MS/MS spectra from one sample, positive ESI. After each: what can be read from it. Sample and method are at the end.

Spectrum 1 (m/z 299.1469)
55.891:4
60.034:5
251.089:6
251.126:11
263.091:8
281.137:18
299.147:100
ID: Tentative composition C13H24NaO6+. Confidence 0.81. Eluted at 1.8 min.
Peak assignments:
- 299.147 = C13H24NaO6+ precursor
- 281.137 = C13H22NaO5+ (loss of H2O)
- 251.126 = C12H20NaO4+ (loss of CH4O2)

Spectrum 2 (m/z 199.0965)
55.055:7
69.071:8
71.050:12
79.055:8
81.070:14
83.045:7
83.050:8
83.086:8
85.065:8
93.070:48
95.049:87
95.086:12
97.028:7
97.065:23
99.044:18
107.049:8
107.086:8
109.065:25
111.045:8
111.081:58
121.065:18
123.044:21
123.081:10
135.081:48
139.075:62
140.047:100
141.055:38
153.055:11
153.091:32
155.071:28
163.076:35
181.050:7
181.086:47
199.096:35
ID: Ion C10H15O4+, likely [M+H]+ of C10H14O4; structure open. A better scan would help confirm this. Confidence 0.81. Eluted at 1.6 min.
Peak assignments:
- 199.096 = C10H15O4+ precursor
- 181.086 = C10H13O3+ (loss of H2O)
- 163.076 = C10H11O2+ (loss of 2 H2O)
- 155.071 = C8H11O3+ (loss of C2H4O)
- 153.091 = C9H13O2+ (loss of CH2O2)
- 153.055 = C8H9O3+ (loss of C2H6O)
- 141.055 = C7H9O3+ (loss of C3H6O)
- 140.047 = C7H8O3+•
- 139.075 = C8H11O2+ (loss of C2H4O2)
- 135.081 = C9H11O+ (loss of CH2O2 + H2O)
- 123.081 = C8H11O+ (loss of C2H4O3)
- 123.044 = C7H7O2+ (loss of C3H8O2)
- 121.065 = C8H9O+ (loss of C2H6O3)
- 111.081 = C7H11O+ (loss of C3H4O3)
- 109.065 = C7H9O+ (loss of C3H6O3)
- 107.086 = C8H11+ (loss of C2H4O4)
- 107.049 = C7H7O+ (loss of C3H8O3)
- 99.044 = C5H7O2+
- 97.065 = C6H9O+
- 97.028 = C5H5O2+
- 95.086 = C7H11+
- 95.049 = C6H7O+
- 93.070 = C7H9+
- 85.065 = C5H9O+
- 83.086 = C6H11+
- 83.050 = C5H7O+
- 81.070 = C6H9+
- 79.055 = C6H7+
- 71.050 = C4H7O+
- 69.071 = C5H9+
- 55.055 = C4H7+

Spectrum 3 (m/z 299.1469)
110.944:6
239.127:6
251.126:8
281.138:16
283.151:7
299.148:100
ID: Ion formula C13H24NaO6+; adduct and structure open. Eluted at 1.2 min.

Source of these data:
Source: Homo sapiens
Mass spectrometer: Q Exactive
Run details: material: skin swab
Data set: Pharm vs Control Skin study
MassIVE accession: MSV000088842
